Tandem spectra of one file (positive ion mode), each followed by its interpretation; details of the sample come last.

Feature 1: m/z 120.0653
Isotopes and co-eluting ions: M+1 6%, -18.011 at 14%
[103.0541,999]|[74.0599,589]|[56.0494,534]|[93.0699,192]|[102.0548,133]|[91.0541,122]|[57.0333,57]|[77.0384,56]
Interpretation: Ion formula C4H10NO3+; adduct and structure open. Retention 73 s. Energy setting: 50.

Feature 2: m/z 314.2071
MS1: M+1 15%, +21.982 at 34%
[70.0650,999] = C4H8N+|[169.1333,215] = C9H17N2O+ loss of C6H11NO3|[72.0806,129] = C4H10N+
Interpretation: [M+H]+ of C15H27N3O4; a weak lead is Pro-Val-Val, CC(C)C(NC(=O)C(NC(=O)C1CCCN1)C(C)C)C(=O)O or something close to it. Confidence 0.67. Retention 73 s. Energy setting: 50.
Ranked candidates for C15H27N3O4 [M+H]+: 67% Pro-Val-Val, CC(C)C(NC(=O)C(NC(=O)C1CCCN1)C(C)C)C(=O)O | 33% not listed

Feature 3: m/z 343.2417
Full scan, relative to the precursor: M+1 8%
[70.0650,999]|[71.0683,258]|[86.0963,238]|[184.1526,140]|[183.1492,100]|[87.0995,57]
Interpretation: [M+H]+ of C17H31N3O4; a weak lead is diprotin A, CCC(C)C(N)C(=O)N1CCCC1C(=O)NC(C(=O)O)C(C)CC or something close to it. Likely class: Carboxylic acids and derivatives. The selected precursor is its M+1 isotope peak. Confidence 0.57. Retention 73 s. Energy setting: 50.

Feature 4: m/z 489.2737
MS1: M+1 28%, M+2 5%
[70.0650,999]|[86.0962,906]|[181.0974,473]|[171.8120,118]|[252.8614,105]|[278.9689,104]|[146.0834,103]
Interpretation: By mass alone: 86.0962 C5H12N+, 70.0650 C4H8N+. Often a marker: 86.0962 (leucine or isoleucine immonium), 70.0650 (proline immonium); isomers are possible. Candidate ion formulas, none certain: C30H37N2O4+ (score 0.25, explains 75%). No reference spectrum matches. Retention 73 s. Energy setting: 50.

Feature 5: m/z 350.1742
[72.0807,999] = C4H10N+|[173.1288,939] = C8H17N2O2+ loss of C6H11NO3S|[237.1210,692]|[74.0599,602] = C3H8NO+|[120.0807,462] = C8H10N+|[138.0526,391]|[253.1532,343]|[101.0708,286] = C4H9N2O+|[251.1364,250]|[154.0846,245]|[128.1066,232] = C7H14NO+|[140.0678,144]|[56.0495,143] = C3H6N+|[219.1120,115] = C12H15N2O2+ loss of C2H13NO3S
Interpretation: Ion formula probably C14H28N3O5S+. Confidence 0.57. The spectrum may be mixed. Retention 74 s. Energy setting: 50.
Ranked candidates for C14H27N3O5S [M+H]+: 30% Thr-Val-Met, CSCCC(NC(=O)C(NC(=O)C(N)C(C)O)C(C)C)C(=O)O | 70% not listed

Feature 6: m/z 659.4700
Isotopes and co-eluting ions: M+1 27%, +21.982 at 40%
[86.0963,999] = C5H12N+|[72.0808,636] = C4H10N+|[70.0651,267] = C4H8N+|[199.1806,199] = C11H23N2O+|[171.1492,151] = C9H19N2O+|[199.1437,144] = C10H19N2O2+|[136.8286,110]|[161.1190,95]|[241.9494,93]|[163.9447,93]|[325.3209,90] = C20H41N2O+
Interpretation: Ion formula probably C32H63N6O8+. Confidence 0.84. Retention 74 s. Energy setting: 50.
Ranked candidates for C16H31N3O4 [2M+H]+: 18% Val-Leu-Val, CC(C)CC(NC(=O)C(N)C(C)C)C(=O)NC(C(=O)O)C(C)C | 8% Val-Val-Ile, CCC(C)C(NC(=O)C(NC(=O)C(N)C(C)C)C(C)C)C(=O)O | 5% Val-Ile-Val, CCC(C)C(NC(=O)C(N)C(C)C)C(=O)NC(C(=O)O)C(C)C | 4% Val-Val-Leu, CC(C)CC(NC(=O)C(NC(=O)C(N)C(C)C)C(C)C)C(=O)O | 65% not listed

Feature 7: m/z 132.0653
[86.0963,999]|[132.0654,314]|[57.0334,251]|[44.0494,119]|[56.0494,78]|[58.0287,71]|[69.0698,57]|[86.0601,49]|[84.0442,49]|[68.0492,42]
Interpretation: Ion formula C5H10NO3+; adduct and structure open. Some main peaks are unassigned, so the spectrum may be mixed. The spectrum may be mixed. Retention 74 s. Energy setting: 50.

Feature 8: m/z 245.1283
[86.0963,999] = C5H12N+ loss of C9H5NO2|[181.0971,70] = C9H13N2O2+ loss of C5H4|[69.0698,46] = C5H9+ loss of C9H8N2O2
Interpretation: [M+H]+ of C14H16N2O2; a weak lead is cyclo(L-Phe-D-Pro), O=C1NC(Cc2ccccc2)C(=O)N2CCCC12 or something close to it. Confidence 0.64. The spectrum may be mixed. Retention 74 s. Energy setting: 50.
Ranked candidates for C14H16N2O2 [M+H]+: 44% cyclo(L-Phe-D-Pro), O=C1NC(Cc2ccccc2)C(=O)N2CCCC12 | 56% not listed

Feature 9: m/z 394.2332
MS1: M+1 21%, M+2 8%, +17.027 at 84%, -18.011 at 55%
[136.0756,999] = C8H10NO+|[72.0806,766] = C4H10N+|[86.0963,470] = C5H12N+|[235.1446,181] = C13H19N2O2+ loss of C7H13NO3|[185.1646,120] = C10H21N2O+|[91.0540,118] = C7H7+|[119.0496,104] = C8H7O+|[301.8573,82]
Interpretation: [M+H]+ of C20H31N3O5; a weak lead is Tyr-Val-Leu, CC(C)CC(NC(=O)C(NC(=O)C(N)Cc1ccc(O)cc1)C(C)C)C(=O)O or something close to it. Confidence 0.52. Retention 74 s. Energy setting: 50.
Ranked candidates for C20H31N3O5 [M+H]+: 25% Tyr-Val-Leu, CC(C)CC(NC(=O)C(NC(=O)C(N)Cc1ccc(O)cc1)C(C)C)C(=O)O | 7% Tyr-Val-Ile, CCC(C)C(NC(=O)C(NC(=O)C(N)Cc1ccc(O)cc1)C(C)C)C(=O)O | 68% not listed

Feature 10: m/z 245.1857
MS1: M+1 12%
[86.0963,999] = C5H12N+ loss of C7H13NO3|[181.0971,82]|[69.0698,59] = C5H9+ loss of C7H16N2O3|[125.0710,47] = C6H9N2O+ loss of C6H16O2
Interpretation: [M+H]+ of C12H24N2O3; a weak lead is H-Leu-Ile-OH, CCC(C)C(NC(=O)C(N)CC(C)C)C(=O)O or something close to it. Confidence 0.57. Retention 75 s. Energy setting: 50.

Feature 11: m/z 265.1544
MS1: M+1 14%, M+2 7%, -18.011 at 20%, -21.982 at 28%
[120.0807,999] = C8H10N+ loss of C6H11NO3|[72.0807,164] = C4H10N+ loss of C10H11NO3|[103.0540,78] = C8H7+ loss of C6H14N2O3
Interpretation: [M+H]+ of C14H20N2O3; probably Phenylalanylvaline, CC(C)C(NC(=O)C(N)Cc1ccccc1)C(=O)O or a near isomer. Likely class: Carboxylic acids and derivatives. Confidence 0.79. Retention 75 s. Energy setting: 50.
Ranked candidates for C14H20N2O3 [M+H]+: 79% Phenylalanylvaline, CC(C)C(NC(=O)C(N)Cc1ccccc1)C(=O)O | 21% not listed

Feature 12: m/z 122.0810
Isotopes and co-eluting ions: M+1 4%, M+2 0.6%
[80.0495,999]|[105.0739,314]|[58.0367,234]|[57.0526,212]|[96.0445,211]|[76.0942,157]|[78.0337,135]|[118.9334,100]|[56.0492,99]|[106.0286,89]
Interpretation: Ion formula probably C4H12NO3+. This scan alone may not settle the call. Some main peaks are unassigned, so the spectrum may be mixed. Retention 75 s. Energy setting: 50.

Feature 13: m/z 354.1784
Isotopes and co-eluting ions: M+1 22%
[255.1327,999] = C12H19N2O4+ loss of C3H10KN|[86.0967,906] = C5H12N+|[98.0961,900] = C6H12N+|[241.1112,840]
Interpretation: [M+K]+ of C15H29N3O4; probably CC(C)C(N)C(=O)NC(C(=O)NC(C(=O)O)C(C)C)C(C)C or a near isomer. Another ion of the same compound would help confirm this. Confidence 0.72. Retention 75 s. Energy setting: 50.

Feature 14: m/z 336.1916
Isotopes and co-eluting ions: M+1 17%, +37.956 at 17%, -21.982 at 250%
[120.0807,999] = C8H10N+|[72.0807,428] = C4H10N+|[219.1494,159] = C13H19N2O+ loss of C4H7NO3|[103.0541,67] = C8H7+|[55.0543,43] = C4H7+|[179.0953,40]
Interpretation: Likely formula C17H25N3O4 ([M+H]+, ion C17H26N3O4+). Confidence 1.00. Retention 75 s. Energy setting: 50.
Ranked candidates for C17H25N3O4 [M+H]+: 30% Phe-Val-Ala, CC(NC(=O)C(NC(=O)C(N)Cc1ccccc1)C(C)C)C(=O)O | 9% Val-Phe-Ala, CC(NC(=O)C(Cc1ccccc1)NC(=O)C(N)C(C)C)C(=O)O | 4% Val-Ala-Phe, CC(NC(=O)C(N)C(C)C)C(=O)NC(Cc1ccccc1)C(=O)O | 57% not listed

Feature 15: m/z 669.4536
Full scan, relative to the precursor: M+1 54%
[183.1498,999] = C10H19N2O+|[86.0966,762] = C5H12N+|[211.1442,488] = C11H19N2O2+|[329.7682,429]|[528.0786,424]|[91.1147,403]|[508.8267,387]|[489.2554,386]
Interpretation: Ion formula probably C33H61N6O8+. This scan alone may not settle the call. Confidence 0.71. Retention 75 s. Energy setting: 50.

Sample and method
Organism or sample type: Escherichia coli
MS platform: Thermo Orbitrap Exploris 240
Sample: time: 0 h; material: culture supernatant; dose: 4x MIC; strain: clinical isolate
Data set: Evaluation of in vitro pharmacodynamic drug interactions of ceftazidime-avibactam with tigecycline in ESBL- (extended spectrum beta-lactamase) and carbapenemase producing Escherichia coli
